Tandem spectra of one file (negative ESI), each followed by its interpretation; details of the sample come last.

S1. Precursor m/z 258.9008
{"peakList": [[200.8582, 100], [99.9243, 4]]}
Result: Likely inorganic or metal-containing ion. A better scan would help confirm this. (p = 0.78). Retention 9.7 min. Energy setting: 21.5.

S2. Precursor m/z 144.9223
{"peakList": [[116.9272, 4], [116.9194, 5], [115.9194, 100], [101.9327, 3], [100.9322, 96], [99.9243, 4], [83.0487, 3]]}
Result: Likely inorganic or metal-containing ion. (p = 0.80). Retention 9.7 min. Energy setting: 21.5.

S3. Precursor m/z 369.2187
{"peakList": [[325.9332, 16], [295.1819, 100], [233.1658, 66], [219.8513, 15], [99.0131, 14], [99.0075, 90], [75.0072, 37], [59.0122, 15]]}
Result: Tentative composition C22H29N2O3-. A better scan would help confirm this. Retention 9.7 min. Energy setting: 21.5.

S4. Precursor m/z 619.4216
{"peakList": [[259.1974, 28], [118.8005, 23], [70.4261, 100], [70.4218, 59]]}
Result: Tentative composition C36H59O8-. A better scan would help confirm this. Some main peaks are unassigned, so the spectrum may be mixed. Retention 9.7 min. Energy setting: 21.5.

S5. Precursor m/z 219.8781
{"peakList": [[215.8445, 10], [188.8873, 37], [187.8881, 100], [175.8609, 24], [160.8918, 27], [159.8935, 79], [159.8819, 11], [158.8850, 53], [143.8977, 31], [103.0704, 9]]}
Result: Likely inorganic or metal-containing ion. (p = 0.80). Retention 9.7 min. Energy setting: 21.5.

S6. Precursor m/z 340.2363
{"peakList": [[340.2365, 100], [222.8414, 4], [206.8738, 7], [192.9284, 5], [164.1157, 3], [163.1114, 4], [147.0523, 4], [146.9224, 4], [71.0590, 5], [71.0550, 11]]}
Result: Composition C23H31O2-; not identified further. What was isolated is the M+1 isotope of that ion. The spectrum may be mixed. Retention 9.7 min. Energy setting: 21.5.

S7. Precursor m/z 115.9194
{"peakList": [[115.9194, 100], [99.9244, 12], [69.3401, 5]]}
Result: Likely inorganic or metal-containing ion. A better scan would help confirm this. (p = 0.78). Retention 9.7 min. Energy setting: 21.5.

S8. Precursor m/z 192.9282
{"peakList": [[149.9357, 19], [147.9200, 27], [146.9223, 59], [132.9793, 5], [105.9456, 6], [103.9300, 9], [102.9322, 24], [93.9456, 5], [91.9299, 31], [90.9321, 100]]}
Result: Likely inorganic or metal-containing ion. (p = 0.80). Retention 9.7 min. Energy setting: 21.5.

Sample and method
Organism: Solanum lycopersicum
Instrument: Thermo Q Exactive Plus Orbitrap
Run details: treatment: control (no waterlogging); method: C30 reversed phase, negative mode; strain: Moneymaker; material: roots; extract: isopropanol/chloroform/methanol lipid extraction
Project: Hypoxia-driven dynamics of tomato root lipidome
